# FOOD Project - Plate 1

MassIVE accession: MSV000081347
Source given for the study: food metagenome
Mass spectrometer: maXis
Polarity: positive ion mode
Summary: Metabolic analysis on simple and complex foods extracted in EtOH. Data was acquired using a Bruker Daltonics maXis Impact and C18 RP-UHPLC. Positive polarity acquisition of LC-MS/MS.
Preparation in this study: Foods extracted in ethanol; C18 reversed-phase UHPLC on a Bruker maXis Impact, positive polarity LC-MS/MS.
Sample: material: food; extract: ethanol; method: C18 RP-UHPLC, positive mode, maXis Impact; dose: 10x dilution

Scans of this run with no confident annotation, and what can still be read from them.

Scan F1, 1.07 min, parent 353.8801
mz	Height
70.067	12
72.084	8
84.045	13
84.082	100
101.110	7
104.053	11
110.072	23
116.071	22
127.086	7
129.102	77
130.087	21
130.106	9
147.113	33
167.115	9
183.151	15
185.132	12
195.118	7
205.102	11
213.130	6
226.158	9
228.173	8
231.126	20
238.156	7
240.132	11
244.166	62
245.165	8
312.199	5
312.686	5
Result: Fragments with one fitting formula: 130.087 C6H12NO2+, 116.071 C5H10NO2+, 110.072 C5H8N3+, 84.045 C4H6NO+. Often a marker: 110.072 (histidine immonium); isomers are possible.

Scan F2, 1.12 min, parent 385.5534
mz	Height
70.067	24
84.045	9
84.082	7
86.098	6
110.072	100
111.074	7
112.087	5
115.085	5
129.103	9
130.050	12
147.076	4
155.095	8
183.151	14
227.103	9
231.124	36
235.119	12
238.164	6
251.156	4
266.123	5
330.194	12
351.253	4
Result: Fragments with one fitting formula: 112.087 C5H10N3+, 110.072 C5H8N3+, 84.045 C4H6NO+. Often a marker: 110.072 (histidine immonium); isomers are possible.

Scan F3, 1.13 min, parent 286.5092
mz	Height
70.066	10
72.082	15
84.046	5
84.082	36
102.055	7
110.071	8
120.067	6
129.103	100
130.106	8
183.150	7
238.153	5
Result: Fragments with one fitting formula: 84.082 C5H10N+. Often a marker: 84.082 (lysine or pipecolate immonium); isomers are possible.

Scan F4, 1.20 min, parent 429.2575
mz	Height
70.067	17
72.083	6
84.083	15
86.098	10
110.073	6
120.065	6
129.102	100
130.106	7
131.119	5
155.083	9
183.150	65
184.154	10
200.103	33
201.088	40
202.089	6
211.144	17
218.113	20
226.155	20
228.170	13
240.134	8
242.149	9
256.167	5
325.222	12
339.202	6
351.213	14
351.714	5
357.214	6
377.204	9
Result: Losses from the precursor: C6H6 to 351.213. Fragments with one fitting formula: 155.083 C7H11N2O2+.

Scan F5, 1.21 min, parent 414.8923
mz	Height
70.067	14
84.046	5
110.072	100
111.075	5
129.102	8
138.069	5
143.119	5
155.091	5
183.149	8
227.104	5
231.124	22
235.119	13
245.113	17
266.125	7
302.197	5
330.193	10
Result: Fragments with one fitting formula: 143.119 C7H15N2O+, 110.072 C5H8N3+. Often a marker: 110.072 (histidine immonium); isomers are possible.

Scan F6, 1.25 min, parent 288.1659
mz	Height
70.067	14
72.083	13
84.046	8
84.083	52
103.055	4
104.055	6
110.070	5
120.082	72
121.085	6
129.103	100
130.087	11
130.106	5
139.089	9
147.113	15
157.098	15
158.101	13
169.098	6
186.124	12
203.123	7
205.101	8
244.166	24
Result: Fragments with one fitting formula: 157.098 C7H13N2O2+, 147.113 C6H15N2O2+, 129.103 C6H13N2O+.

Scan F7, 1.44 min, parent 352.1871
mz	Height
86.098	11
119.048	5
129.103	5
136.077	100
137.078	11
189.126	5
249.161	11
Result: Tentatively Tyr-Leu-Gly, CC(C)CC(NC(=O)C(N)Cc1ccc(O)cc1)C(=O)NCC(=O)O or a related isomer (C17H25N3O5, [M+H]+).
Peak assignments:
- m/z 129.103 C6H13N2O+
- m/z 136.077 C8H10NO+
- m/z 249.161 C14H21N2O2+
Candidates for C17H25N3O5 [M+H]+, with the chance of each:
- Tyr-Leu-Gly, CC(C)CC(NC(=O)C(N)Cc1ccc(O)cc1)C(=O)NCC(=O)O (0.40)
- Tyr-Ile-Gly, CCC(C)C(NC(=O)C(N)Cc1ccc(O)cc1)C(=O)NCC(=O)O (0.11)
- something else (0.49)

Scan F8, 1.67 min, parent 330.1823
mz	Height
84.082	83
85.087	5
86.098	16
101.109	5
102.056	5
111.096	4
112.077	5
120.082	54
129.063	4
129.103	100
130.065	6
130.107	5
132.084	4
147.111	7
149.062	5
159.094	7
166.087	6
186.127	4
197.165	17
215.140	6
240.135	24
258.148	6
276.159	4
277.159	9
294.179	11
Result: Tentative composition C18H24N3O3+.
Peak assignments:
- m/z 84.082 C5H10N+
- m/z 86.098 C5H12N+
- m/z 102.056 C4H8NO2+
- m/z 112.077 C6H10NO+
- m/z 120.082 C8H10N+
- m/z 129.103 C6H13N2O+
- m/z 130.065 C9H8N+
- m/z 166.087 C9H12NO2+
- m/z 215.140 C10H19N2O3+
- m/z 240.135 C11H18N3O3+

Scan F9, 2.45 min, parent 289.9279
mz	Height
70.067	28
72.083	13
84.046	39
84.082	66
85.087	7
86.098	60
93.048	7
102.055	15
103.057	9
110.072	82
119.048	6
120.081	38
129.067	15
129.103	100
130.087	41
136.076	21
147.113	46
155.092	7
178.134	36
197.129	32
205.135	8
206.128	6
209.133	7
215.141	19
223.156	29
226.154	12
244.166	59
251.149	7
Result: No annotation.

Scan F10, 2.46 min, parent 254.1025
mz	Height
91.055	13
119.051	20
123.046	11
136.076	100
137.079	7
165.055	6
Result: [M+H]+ of C12H15NO5; probably N-Lactoyl-tyrosine (N-Lac-Tyr), CC(O)C(=O)NC(Cc1ccc(O)cc1)C(=O)O or a near isomer. Class: Carboxylic acids and derivatives.
Peak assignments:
- m/z 91.055 C7H7+
- m/z 136.076 C8H10NO+
- m/z 165.055 C9H9O3+
Candidates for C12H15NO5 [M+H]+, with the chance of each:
- N-Lactoyl-tyrosine (N-Lac-Tyr), CC(O)C(=O)NC(Cc1ccc(O)cc1)C(=O)O (0.33)
- something else (0.67)

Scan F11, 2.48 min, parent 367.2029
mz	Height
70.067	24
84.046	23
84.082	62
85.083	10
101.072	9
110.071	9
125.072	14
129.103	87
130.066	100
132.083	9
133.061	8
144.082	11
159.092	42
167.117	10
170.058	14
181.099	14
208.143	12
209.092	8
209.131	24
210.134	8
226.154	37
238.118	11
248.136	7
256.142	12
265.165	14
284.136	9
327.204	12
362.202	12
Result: Fragments with one fitting formula: 144.082 C10H10N+, 130.066 C9H8N+, 129.103 C6H13N2O+, 125.072 C6H9N2O+, 101.072 C4H9N2O+. Often a marker: 130.066 (indole methylene); isomers are possible.

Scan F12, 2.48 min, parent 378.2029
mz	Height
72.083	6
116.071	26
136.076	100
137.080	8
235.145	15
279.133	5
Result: Tentatively Tyr-Val-Pro, CC(C)C(NC(=O)C(N)Cc1ccc(O)cc1)C(=O)N1CCCC1C(=O)O or a related isomer (C19H27N3O5, [M+H]+). Class: Carboxylic acids and derivatives.
Peak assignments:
- m/z 116.071 C5H10NO2+
- m/z 136.076 C8H10NO+
- m/z 235.145 C13H19N2O2+
Candidates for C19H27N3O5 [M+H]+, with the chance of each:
- Tyr-Val-Pro, CC(C)C(NC(=O)C(N)Cc1ccc(O)cc1)C(=O)N1CCCC1C(=O)O (0.46)
- something else (0.54)

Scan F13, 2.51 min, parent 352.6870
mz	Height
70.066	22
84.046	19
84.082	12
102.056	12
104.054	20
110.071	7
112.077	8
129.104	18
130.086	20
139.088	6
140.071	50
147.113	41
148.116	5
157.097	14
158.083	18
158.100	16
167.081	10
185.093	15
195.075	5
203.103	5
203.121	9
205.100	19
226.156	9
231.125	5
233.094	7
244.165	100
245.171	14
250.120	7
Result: Fragments with one fitting formula: 147.113 C6H15N2O2+, 139.088 C7H11N2O+, 129.104 C6H13N2O+, 110.071 C5H8N3+, 102.056 C4H8NO2+.

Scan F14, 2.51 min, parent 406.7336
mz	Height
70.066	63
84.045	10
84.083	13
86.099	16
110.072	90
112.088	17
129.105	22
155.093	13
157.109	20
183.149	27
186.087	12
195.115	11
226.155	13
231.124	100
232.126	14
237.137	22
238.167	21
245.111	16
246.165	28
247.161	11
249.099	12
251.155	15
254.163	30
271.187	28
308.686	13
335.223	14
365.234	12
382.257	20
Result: Fragments with one fitting formula: 157.109 C6H13N4O+, 155.093 C6H11N4O+, 112.088 C5H10N3+, 110.072 C5H8N3+, 84.045 C4H6NO+. Often a marker: 110.072 (histidine immonium); isomers are possible.

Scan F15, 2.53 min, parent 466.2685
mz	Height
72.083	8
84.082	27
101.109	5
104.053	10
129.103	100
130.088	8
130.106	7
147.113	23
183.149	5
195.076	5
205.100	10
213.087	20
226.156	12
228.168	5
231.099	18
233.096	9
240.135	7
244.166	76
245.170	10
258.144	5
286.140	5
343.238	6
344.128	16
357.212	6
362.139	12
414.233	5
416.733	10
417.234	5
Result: Fragments with one fitting formula: 147.113 C6H15N2O2+, 130.088 C6H12NO2+, 129.103 C6H13N2O+.

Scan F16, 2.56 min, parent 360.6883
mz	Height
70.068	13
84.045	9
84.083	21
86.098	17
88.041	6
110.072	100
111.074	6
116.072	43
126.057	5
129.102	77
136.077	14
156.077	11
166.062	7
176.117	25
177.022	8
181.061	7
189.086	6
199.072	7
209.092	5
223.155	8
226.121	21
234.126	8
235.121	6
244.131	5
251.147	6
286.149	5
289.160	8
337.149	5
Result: Fragments with one fitting formula: 156.077 C6H10N3O2+, 116.072 C5H10NO2+, 110.072 C5H8N3+, 84.045 C4H6NO+. Often a marker: 110.072 (histidine immonium); isomers are possible.

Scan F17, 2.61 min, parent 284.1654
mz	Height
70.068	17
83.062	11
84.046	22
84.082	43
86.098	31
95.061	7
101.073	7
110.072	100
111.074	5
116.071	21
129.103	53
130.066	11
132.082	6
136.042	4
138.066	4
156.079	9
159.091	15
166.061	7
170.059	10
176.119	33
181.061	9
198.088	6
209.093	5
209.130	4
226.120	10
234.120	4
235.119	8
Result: Fragments with one fitting formula: 132.082 C9H10N+, 130.066 C9H8N+, 95.061 C5H7N2+, 84.082 C5H10N+. Often a marker: 84.082 (lysine or pipecolate immonium); isomers are possible.

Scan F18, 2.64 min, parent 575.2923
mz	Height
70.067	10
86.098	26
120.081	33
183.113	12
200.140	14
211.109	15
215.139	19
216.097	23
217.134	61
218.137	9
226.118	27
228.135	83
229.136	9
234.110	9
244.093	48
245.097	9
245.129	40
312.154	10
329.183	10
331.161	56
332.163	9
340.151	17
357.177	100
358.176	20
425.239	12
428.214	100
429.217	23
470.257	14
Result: Fragments with one fitting formula: 120.081 C8H10N+. Often a marker: 120.081 (phenylalanine immonium); isomers are possible.

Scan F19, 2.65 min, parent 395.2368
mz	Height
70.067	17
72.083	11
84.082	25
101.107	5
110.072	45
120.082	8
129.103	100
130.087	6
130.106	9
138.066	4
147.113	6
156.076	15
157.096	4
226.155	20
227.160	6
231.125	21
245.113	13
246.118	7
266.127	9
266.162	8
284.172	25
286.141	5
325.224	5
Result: Fragments with one fitting formula: 147.113 C6H15N2O2+, 120.082 C8H10N+, 110.072 C5H8N3+. Often a marker: 110.072 (histidine immonium); isomers are possible.
